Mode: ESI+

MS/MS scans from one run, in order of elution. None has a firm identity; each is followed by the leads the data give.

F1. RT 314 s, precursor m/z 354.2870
103.076 100 C5H11O2+
59.050 15 C3H7O+
90.977 10
82.946 9
87.045 5 C4H7O2+
104.079 3
55.055 3
230.163 2
Annotation: Likely formula C17H36O6 ([M+NH4]+, ion C17H40NO6+). (p = 0.85).
Ranked candidates for C17H36O6 [M+NH4]+: CCCCCCOCCOCCOCCOCCOCCOC 0.15; other 0.85

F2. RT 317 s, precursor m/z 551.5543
282.280 100 C18H36NO+
296.295 85 C19H38NO+
295.311 60 C19H39N2+
313.322 32 C19H41N2O+
268.265 21 C17H34NO+
551.550 18 precursor
281.296 17 C18H37N2+
310.312 16 C20H40NO+
299.306 14 C18H39N2O+
297.298 5
Annotation: [M+H]+ of C35H70N2O2; a weak lead is N-[2-(hexadecanoylamino)ethyl]heptadecanamide, CCCCCCCCCCCCCCCCC(=O)NCCNC(=O)CCCCCCCCCCCCCCC or something close to it. (p = 0.57).
Ranked candidates for C35H70N2O2 [M+H]+: N-[2-(hexadecanoylamino)ethyl]heptadecanamide, CCCCCCCCCCCCCCCCC(=O)NCCNC(=O)CCCCCCCCCCCCCCC 0.57; N-[3-(hexadecanoylamino)propyl]hexadecanamide, CCCCCCCCCCCCCCCC(=O)NCCCNC(=O)CCCCCCCCCCCCCCC 0.08; other 0.35

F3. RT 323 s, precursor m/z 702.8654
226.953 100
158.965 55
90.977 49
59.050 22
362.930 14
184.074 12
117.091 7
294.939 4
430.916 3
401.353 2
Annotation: Low-mass fragments fit 117.091 C6H13O2+, 59.050 C3H7O+. No confident formula. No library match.

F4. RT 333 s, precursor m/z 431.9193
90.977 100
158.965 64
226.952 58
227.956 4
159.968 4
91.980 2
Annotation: Likely inorganic or metal-containing ion. (p = 0.80)

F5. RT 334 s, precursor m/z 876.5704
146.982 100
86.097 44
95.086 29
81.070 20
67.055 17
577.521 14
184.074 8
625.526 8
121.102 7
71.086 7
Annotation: Low-mass fragments fit 121.102 C9H13+, 95.086 C7H11+, 86.097 C5H12N+, 81.070 C6H9+, 71.086 C5H11+, 67.055 C5H7+. No confident formula. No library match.

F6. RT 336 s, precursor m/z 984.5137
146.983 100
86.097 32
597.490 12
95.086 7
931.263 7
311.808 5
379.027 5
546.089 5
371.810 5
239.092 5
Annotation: Low-mass fragments fit 95.086 C7H11+, 86.097 C5H12N+. Often a marker: 86.097 (leucine or isoleucine immonium); isomers are possible. No confident formula. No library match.

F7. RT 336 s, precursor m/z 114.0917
114.092 100 precursor
83.061 16
69.045 15
96.081 14 C6H10N+
58.066 14 C3H8N+
70.066 13 C4H8N+
72.081 13 C4H10N+
74.097 10
79.055 5 C6H7+
73.077 5
Annotation: Likely formula C6H11NO ([M+H]+, ion C6H12NO+). (p = 0.78).
Ranked candidates for C6H11NO [M+H]+: Caprolactam, OC1=NCCCCC1 0.24; 3-iminohexan-2-one, CCCC(=N)C(C)=O 0.06; other 0.70

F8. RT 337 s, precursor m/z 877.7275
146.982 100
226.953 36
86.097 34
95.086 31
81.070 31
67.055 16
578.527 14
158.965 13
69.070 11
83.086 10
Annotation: Low-mass fragments fit 95.086 C7H11+, 86.097 C5H12N+, 83.086 C6H11+, 81.070 C6H9+, 69.070 C5H9+, 67.055 C5H7+. Often a marker: 86.097 (leucine or isoleucine immonium); isomers are possible. No confident formula. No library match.

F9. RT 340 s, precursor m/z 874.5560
146.982 100 C2H5NaO4P+
86.097 49 C5H12N+
95.086 26 C7H11+
81.070 24 C6H9+
575.506 18
601.521 16
67.055 16 C5H7+
184.074 15
577.522 6
57.071 6 C4H9+
Annotation: Tentative composition C47H82NNaO10P+. This ion alone may not settle the call. (p = 0.53)

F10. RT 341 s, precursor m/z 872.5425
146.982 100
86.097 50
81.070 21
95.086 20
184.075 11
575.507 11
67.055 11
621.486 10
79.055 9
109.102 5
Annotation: Low-mass fragments fit 109.102 C8H13+, 95.086 C7H11+, 86.097 C5H12N+, 81.070 C6H9+, 79.055 C6H7+, 67.055 C5H7+. No confident formula. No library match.

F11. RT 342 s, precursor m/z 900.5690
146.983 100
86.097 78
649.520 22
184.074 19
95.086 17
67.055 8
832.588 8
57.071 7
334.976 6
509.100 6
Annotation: Low-mass fragments fit 95.086 C7H11+, 86.097 C5H12N+, 67.055 C5H7+, 57.071 C4H9+. No confident formula. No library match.

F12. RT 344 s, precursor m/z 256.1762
89.060 100 C4H9O2+
133.086 78 C6H13O3+
239.150 71 C10H23O6+
240.153 5
177.114 4
168.158 4
63.037 3
Annotation: [M+NH4]+ of C10H22O6; probably pentaethylene glycol, OCCOCCOCCOCCOCCO or a near isomer. (p = 0.75).
Ranked candidates for C10H22O6 [M+NH4]+: pentaethylene glycol, OCCOCCOCCOCCOCCO 0.45; other 0.55

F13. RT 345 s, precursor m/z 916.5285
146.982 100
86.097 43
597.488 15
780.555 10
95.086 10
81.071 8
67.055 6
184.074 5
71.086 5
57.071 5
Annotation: Low-mass fragments fit 95.086 C7H11+, 86.097 C5H12N+, 81.071 C6H9+, 67.055 C5H7+. No confident formula. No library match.

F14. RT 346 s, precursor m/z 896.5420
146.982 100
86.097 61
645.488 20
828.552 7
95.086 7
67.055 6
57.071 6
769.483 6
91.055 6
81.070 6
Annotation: Low-mass fragments fit 95.086 C7H11+, 91.055 C7H7+, 86.097 C5H12N+, 81.070 C6H9+, 67.055 C5H7+, 57.071 C4H9+. No confident formula. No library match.

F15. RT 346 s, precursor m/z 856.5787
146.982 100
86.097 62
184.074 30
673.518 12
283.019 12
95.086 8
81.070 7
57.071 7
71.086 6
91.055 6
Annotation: Tentatively the lipid PC 40:7 (C48H82NO8P, [M+Na]+). The selected precursor is its M+2 isotope peak. (p = 0.63)

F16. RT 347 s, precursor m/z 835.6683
184.074 100
146.982 68 C2H5NaO4P+
86.097 60 C5H12N+
652.610 12
776.603 6
185.078 5
87.100 5
125.001 5
95.086 4 C7H11+
81.070 4 C6H9+
Annotation: Tentative composition C47H93N2NaO6P+. (p = 0.65)

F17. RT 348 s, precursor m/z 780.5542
146.982 100 C2H5NaO4P+
86.097 44 C5H12N+
597.488 16
184.074 13
81.070 9 C6H9+
95.086 9 C7H11+
721.481 7 C39H71NaO8P+
67.055 6 C5H7+
57.071 6 C4H9+
780.554 5 precursor
Annotation: Likely formula C42H80NO8P ([M+Na]+, ion C42H80NNaO8P+). Likely class: Glycerophospholipids. (p = 0.82)

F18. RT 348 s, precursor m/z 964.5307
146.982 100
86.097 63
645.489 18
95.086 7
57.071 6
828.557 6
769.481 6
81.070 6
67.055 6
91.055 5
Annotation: Low-mass fragments fit 95.086 C7H11+, 91.055 C7H7+, 86.097 C5H12N+, 81.070 C6H9+, 67.055 C5H7+, 57.071 C4H9+. No confident formula. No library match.

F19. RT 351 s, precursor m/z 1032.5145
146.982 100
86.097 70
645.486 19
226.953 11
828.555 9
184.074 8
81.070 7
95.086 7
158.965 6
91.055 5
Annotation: Low-mass fragments fit 95.086 C7H11+, 91.055 C7H7+, 86.097 C5H12N+, 81.070 C6H9+. No confident formula. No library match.

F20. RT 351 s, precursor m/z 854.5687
146.982 100 C2H5NaO4P+
86.097 61 C5H12N+
184.074 29
671.505 12
81.070 8 C6H9+
95.086 7 C7H11+
67.055 6 C5H7+
93.070 5 C7H9+
91.055 4 C7H7+
79.055 4 C6H7+
Annotation: Likely formula C48H82NO8P ([M+Na]+, ion C48H82NNaO8P+). Likely class: Glycerophospholipids. (p = 0.89)

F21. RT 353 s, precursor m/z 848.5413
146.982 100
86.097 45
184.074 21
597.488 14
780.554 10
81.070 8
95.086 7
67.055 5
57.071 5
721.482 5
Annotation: Low-mass fragments fit 95.086 C7H11+, 86.097 C5H12N+, 81.070 C6H9+, 67.055 C5H7+, 57.071 C4H9+. No confident formula. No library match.

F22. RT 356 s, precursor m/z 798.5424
184.074 100
86.097 30 C5H12N+
162.956 11 C2H5KO4P+
185.078 9
146.982 7
125.000 4
60.081 3
186.078 2
104.107 2
Annotation: Tentative composition C42H82KNO8P+. This ion alone may not settle the call. (p = 0.51)

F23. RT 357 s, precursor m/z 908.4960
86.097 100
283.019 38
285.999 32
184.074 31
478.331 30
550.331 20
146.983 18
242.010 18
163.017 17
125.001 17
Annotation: Low-mass fragments fit 86.097 C5H12N+. No confident formula. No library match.

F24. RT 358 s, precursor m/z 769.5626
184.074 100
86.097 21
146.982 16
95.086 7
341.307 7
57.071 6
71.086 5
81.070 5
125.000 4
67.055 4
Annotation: Low-mass fragments fit 95.086 C7H11+, 86.097 C5H12N+, 71.086 C5H11+, 57.071 C4H9+. No confident formula. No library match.

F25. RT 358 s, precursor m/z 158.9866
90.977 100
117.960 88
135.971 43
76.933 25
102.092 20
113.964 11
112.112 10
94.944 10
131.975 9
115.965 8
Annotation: Likely inorganic or metal-containing ion. (p = 0.80)

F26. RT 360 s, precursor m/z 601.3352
341.307 100 C21H41O3+
155.011 29 C3H8O5P+
57.071 13 C4H9+
71.086 12 C5H11+
342.309 10
98.985 9 H4O4P+
95.086 9 C7H11+
85.102 8 C6H13+
81.070 7 C6H9+
83.086 4 C6H11+
Annotation: Likely the lipid LPI 18:0 (C27H53O12P, [M+H]+). (p = 0.73)

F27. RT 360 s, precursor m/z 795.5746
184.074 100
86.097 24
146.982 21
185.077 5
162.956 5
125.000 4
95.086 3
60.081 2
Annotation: Tentative composition C45H81NO8P+.

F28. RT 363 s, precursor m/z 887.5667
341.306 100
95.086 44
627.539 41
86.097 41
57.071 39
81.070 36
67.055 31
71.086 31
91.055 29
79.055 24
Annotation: Low-mass fragments fit 95.086 C7H11+, 91.055 C7H7+, 86.097 C5H12N+, 81.070 C6H9+, 79.055 C6H7+, 71.086 C5H11+, 67.055 C5H7+, 57.071 C4H9+. Often a marker: 91.055 (benzyl or tropylium); isomers are possible. No confident formula. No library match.

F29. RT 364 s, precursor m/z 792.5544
184.074 100 C5H15NO4P+
651.538 22 C43H71O4+
86.097 20 C5H12N+
81.070 18 C6H9+
57.071 17 C4H9+
95.086 17 C7H11+
146.982 16
79.055 13 C6H7+
91.055 13 C7H7+
67.055 12 C5H7+
Annotation: Tentative composition C45H79NO8P+. (p = 0.85)

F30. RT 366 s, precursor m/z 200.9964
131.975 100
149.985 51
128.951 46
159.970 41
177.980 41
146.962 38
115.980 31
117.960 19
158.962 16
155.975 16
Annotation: Likely inorganic or metal-containing ion. (p = 0.80)

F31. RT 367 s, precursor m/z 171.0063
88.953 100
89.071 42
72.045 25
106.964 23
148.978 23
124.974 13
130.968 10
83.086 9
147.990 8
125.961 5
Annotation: Likely inorganic or metal-containing ion. (p = 0.80)

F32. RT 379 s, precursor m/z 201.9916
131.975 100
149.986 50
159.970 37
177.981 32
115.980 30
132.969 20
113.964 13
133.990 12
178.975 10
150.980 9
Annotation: Likely inorganic or metal-containing ion. (p = 0.80)

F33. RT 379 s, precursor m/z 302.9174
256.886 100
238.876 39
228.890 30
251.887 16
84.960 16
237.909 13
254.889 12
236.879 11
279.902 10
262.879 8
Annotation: Likely inorganic or metal-containing ion. (p = 0.80)

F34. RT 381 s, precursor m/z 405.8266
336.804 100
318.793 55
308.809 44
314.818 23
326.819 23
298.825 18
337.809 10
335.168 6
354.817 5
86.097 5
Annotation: Likely inorganic or metal-containing ion. (p = 0.80)
